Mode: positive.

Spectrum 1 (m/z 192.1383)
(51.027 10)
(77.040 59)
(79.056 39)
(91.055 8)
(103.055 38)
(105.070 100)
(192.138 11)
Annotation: The ion is C12H18NO+. This scan alone may not settle the call. (p = 0.98). Elutes at 5.0 min.
Peaks:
- 91.055 C7H7+
- 103.055 C8H7+
- 105.070 C8H9+
- 192.138 C12H18NO+ precursor

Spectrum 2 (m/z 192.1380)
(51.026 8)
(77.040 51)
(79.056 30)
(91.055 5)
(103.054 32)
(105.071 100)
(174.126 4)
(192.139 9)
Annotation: The ion is C12H18NO+. This scan alone may not settle the call. (p = 0.98). Elutes at 5.0 min.
Peaks:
- 91.055 C7H7+
- 103.054 C8H7+
- 105.071 C8H9+
- 192.139 C12H18NO+ precursor

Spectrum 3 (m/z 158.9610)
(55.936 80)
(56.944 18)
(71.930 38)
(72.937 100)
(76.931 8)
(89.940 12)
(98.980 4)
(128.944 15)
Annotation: Likely inorganic or metal-containing ion. (p = 0.80). Elutes at 5.0 min.

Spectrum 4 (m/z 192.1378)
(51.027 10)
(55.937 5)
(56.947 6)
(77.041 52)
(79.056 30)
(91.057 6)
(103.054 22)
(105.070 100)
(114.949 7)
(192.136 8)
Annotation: Tentative composition C12H18NO+. This scan alone may not settle the call. (p = 0.84). Elutes at 5.0 min.
Peaks:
- 103.054 C8H7+
- 105.070 C8H9+

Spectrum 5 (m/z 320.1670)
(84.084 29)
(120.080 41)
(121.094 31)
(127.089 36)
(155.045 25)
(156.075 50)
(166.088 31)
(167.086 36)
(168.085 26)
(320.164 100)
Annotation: By mass alone: 155.045 C6H7N2O3+, 120.080 C8H10N+. Commonly read as 120.080 (phenylalanine immonium), though other structures fit. Elutes at 5.0 min.

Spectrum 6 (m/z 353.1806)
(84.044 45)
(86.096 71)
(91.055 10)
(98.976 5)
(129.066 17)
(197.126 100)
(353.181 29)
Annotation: Tentative composition C16H25N4O5+. (p = 0.57). Elutes at 5.0 min.
Peaks:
- 84.044 C4H6NO+
- 86.096 C5H12N+
- 91.055 C7H7+
- 129.066 C5H9N2O2+
- 197.126 C5H17N4O4+
- 353.181 C16H25N4O5+ precursor

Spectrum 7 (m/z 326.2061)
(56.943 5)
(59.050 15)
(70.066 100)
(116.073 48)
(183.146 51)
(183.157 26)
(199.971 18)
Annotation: By mass alone: 70.066 C4H8N+, 59.050 C3H7O+. Commonly read as 70.066 (proline immonium), though other structures fit. Elutes at 5.0 min.

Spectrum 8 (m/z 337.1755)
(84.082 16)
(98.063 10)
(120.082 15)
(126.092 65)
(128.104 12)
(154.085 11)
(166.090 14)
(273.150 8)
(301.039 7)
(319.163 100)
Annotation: By mass alone: 84.082 C5H10N+. Commonly read as 84.082 (lysine or pipecolate immonium), though other structures fit. Elutes at 5.1 min.

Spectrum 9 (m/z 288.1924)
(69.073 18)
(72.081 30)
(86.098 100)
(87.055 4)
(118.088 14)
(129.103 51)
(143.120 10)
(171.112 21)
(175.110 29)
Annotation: [M+H]+ of C13H25N3O4; a weak lead is Ile-Gly-Val, CCC(C)C(N)C(=O)NCC(=O)NC(C(=O)O)C(C)C or something close to it. (p = 0.52). Elutes at 5.1 min.
Possible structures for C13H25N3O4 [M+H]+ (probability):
- Ile-Gly-Val, CCC(C)C(N)C(=O)NCC(=O)NC(C(=O)O)C(C)C (0.46)
- Leu-Gly-Val, CC(C)CC(N)C(=O)NCC(=O)NC(C(=O)O)C(C)C (0.06)
- not listed (0.48)
Peaks:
- 72.081 C4H10N+
- 86.098 C5H12N+
- 87.055 C3H7N2O+
- 118.088 C5H12NO2+
- 129.103 C6H13N2O+
- 171.112 C8H15N2O2+
- 175.110 C10H13N3+•

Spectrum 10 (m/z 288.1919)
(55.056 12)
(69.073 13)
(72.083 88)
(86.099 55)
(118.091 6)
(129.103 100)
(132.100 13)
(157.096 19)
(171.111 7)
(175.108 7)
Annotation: The ion is C13H26N3O4+. This scan alone may not settle the call. Much of the strong signal is not assigned to this ion. Elutes at 5.1 min.

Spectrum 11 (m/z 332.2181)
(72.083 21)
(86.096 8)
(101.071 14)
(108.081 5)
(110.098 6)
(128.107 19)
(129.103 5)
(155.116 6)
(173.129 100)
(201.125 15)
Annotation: Ion C15H30N3O5+, likely [M+H]+ of C15H29N3O5; structure open. (p = 0.97). Elutes at 5.1 min.
Possible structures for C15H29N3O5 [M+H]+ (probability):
- Thr-Val-Leu, CC(C)CC(NC(=O)C(NC(=O)C(N)C(C)O)C(C)C)C(=O)O (0.21)
- Thr-Val-Ile, CCC(C)C(NC(=O)C(NC(=O)C(N)C(C)O)C(C)C)C(=O)O (0.09)
- not listed (0.70)
Peaks:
- 86.096 C5H12N+
- 101.071 C4H9N2O+
- 108.081 C7H10N+
- 128.107 C7H14NO+
- 129.103 C6H13N2O+
- 173.129 C8H17N2O2+
- 201.125 C9H17N2O3+

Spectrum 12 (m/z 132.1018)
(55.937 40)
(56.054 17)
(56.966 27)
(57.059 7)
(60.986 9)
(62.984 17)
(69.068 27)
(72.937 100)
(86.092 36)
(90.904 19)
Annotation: The ion is C6H14NO2+. Possibly formed in the source. Much of the strong signal is not assigned to this ion. Elutes at 5.1 min.

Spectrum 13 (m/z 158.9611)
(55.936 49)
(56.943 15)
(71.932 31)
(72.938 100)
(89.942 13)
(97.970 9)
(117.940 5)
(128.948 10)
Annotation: Likely inorganic or metal-containing ion. (p = 0.80). Elutes at 5.1 min.

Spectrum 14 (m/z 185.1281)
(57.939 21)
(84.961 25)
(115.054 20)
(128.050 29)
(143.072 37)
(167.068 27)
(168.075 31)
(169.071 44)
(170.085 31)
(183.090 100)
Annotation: Tentative composition C9H17N2O2+. Much of the strong signal is not assigned to this ion. Elutes at 5.2 min.

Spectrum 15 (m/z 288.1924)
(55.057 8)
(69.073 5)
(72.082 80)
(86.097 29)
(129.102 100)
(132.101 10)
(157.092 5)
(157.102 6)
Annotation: Ion C13H26N3O4+, likely [M+H]+ of C13H25N3O4; structure open. Likely class: Polypeptides. This scan alone may not settle the call. (p = 0.87). Elutes at 5.2 min.
Possible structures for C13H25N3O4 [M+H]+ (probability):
- Ile-Gly-Val, CCC(C)C(N)C(=O)NCC(=O)NC(C(=O)O)C(C)C (0.45)
- Leu-Gly-Val, CC(C)CC(N)C(=O)NCC(=O)NC(C(=O)O)C(C)C (0.05)
- not listed (0.50)
Peaks:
- 86.097 C5H12N+
- 129.102 C6H13N2O+
- 132.101 C6H14NO2+
- 157.102 C12H13+

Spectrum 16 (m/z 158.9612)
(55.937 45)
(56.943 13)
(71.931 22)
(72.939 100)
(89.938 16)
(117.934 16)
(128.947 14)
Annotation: Likely inorganic or metal-containing ion. (p = 0.80). Elutes at 5.2 min.

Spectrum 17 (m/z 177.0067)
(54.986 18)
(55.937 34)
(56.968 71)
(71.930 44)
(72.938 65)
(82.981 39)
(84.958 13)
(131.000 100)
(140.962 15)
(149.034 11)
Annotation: Likely inorganic or metal-containing ion. (p = 0.80). Elutes at 5.2 min.

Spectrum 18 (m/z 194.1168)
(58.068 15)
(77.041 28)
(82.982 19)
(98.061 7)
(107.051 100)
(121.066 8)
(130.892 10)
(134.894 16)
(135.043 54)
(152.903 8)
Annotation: Tentative composition C11H16NO2+. The call may need more than this one scan. Much of the strong signal is not assigned to this ion. Elutes at 5.2 min.

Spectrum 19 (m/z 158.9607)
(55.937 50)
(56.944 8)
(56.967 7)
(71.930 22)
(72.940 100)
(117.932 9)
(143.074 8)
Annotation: Likely inorganic or metal-containing ion. (p = 0.80). Elutes at 5.2 min.

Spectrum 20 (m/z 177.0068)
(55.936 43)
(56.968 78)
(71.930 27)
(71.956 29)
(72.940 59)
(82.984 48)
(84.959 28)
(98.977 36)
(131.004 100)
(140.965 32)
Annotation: Likely inorganic or metal-containing ion. (p = 0.80). Elutes at 5.2 min.

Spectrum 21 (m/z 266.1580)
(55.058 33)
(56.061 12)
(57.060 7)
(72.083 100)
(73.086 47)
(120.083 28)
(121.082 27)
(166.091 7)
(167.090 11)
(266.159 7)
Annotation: Tentative composition C14H21N2O3+. What was isolated is the M+1 isotope of that ion. Elutes at 5.2 min.

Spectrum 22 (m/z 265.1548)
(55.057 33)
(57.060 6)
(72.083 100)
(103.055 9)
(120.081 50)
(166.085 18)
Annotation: Tentative composition C14H21N2O3+. Another ion of the same compound would help confirm this. Much of the strong signal is not assigned to this ion. Elutes at 5.2 min.

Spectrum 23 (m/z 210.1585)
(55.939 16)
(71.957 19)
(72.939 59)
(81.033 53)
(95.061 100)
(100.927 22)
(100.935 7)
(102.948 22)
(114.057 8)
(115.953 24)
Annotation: Tentative composition C11H20N3O+. This scan alone may not settle the call. Much of the strong signal is not assigned to this ion. Elutes at 5.3 min.

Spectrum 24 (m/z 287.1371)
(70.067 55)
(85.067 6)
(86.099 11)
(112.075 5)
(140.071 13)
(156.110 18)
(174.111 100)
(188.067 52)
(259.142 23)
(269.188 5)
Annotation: The ion is C14H20N2NaO3+. Another ion of the same compound would help confirm this. Elutes at 5.3 min.

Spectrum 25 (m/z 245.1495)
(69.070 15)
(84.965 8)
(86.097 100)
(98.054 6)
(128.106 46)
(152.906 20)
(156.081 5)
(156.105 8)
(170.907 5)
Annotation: Ion C11H21N2O4+, likely [M+H]+ of C11H20N2O4; structure open. (p = 0.86). Elutes at 5.4 min.
Possible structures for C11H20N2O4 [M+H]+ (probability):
- isoleucyl-hydroxyproline, CCC(C)C(N)C(=O)N1CC(O)CC1C(=O)O (0.21)
- methyl 2-[[(2S)-2-acetamido-4-methylpentanoyl]amino]acetate, COC(=O)CNC(=O)C(CC(C)C)NC(C)=O (0.19)
- CC(C)CC(N)C(=O)N1CC(O)CC1C(=O)O (0.11)
- not listed (0.49)
Peaks:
- 69.070 C5H9+
- 86.097 C5H12N+
- 128.106 C7H14NO+
- 156.081 C11H10N+

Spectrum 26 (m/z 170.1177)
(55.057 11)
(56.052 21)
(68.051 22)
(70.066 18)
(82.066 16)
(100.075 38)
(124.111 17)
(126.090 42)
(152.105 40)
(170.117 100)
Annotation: By mass alone: 82.066 C5H8N+, 70.066 C4H8N+. Commonly read as 70.066 (proline immonium), though other structures fit. Elutes at 5.4 min.

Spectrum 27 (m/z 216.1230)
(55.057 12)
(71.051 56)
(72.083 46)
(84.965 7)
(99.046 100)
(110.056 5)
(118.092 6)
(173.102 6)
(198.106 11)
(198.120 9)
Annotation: Tentative composition C10H18NO4+. Another ion of the same compound would help confirm this. Much of the strong signal is not assigned to this ion. Elutes at 5.4 min.

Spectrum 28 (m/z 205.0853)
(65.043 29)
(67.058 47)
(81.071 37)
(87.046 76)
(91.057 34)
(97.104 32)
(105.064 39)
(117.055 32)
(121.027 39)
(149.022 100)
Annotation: Tentative composition C12H13O3+. The call may need more than this one scan. Much of the strong signal is not assigned to this ion. Elutes at 5.5 min.

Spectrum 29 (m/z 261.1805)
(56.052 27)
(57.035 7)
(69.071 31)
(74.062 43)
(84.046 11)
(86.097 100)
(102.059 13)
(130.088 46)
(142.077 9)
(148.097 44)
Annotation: Tentative composition C12H25N2O4+. The call may need more than this one scan. (p = 0.76). Elutes at 5.5 min.
Peaks:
- 69.071 C5H9+
- 86.097 C5H12N+
- 148.097 C6H14NO3+

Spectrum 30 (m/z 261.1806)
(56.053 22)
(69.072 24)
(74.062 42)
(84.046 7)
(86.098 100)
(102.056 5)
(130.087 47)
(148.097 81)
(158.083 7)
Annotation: By mass alone: 148.097 C6H14NO3+, 130.087 C6H12NO2+, 102.056 C4H8NO2+. Elutes at 5.5 min.

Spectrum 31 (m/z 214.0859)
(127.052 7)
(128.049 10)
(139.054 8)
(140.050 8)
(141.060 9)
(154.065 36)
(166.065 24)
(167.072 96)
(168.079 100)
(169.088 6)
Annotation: Ion C13H12NO2+, likely [M+H]+ of C13H11NO2; structure open. (p = 0.91). Elutes at 5.6 min.
Peaks:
- 128.049 C9H6N+
- 139.054 C11H7+
- 140.050 C10H6N+
- 154.065 C11H8N+
- 166.065 C12H8N+
- 167.072 C12H9N+•

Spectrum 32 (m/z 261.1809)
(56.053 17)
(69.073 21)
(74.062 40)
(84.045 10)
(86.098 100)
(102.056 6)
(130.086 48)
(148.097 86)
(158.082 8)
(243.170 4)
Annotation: By mass alone: 158.082 C7H12NO3+, 148.097 C6H14NO3+, 102.056 C4H8NO2+, 84.045 C4H6NO+. Elutes at 5.6 min.

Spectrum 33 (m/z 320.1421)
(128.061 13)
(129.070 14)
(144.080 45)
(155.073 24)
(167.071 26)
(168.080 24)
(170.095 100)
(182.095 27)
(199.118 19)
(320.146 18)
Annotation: Ion C16H22N3O2S+, likely [M+H]+ of C16H21N3O2S; structure open. Elutes at 5.6 min.

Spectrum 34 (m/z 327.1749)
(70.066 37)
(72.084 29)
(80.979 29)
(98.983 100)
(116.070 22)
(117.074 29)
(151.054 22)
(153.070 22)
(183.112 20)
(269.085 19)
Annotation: Tentative composition C15H24N3O5+. What was isolated is the M+1 isotope of that ion. Elutes at 5.6 min.

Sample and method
Source given for the study: vinegar
Mass spectrometer: Agilent 5977B,  TripleTOF5600
Material: commercial vinegar
Project: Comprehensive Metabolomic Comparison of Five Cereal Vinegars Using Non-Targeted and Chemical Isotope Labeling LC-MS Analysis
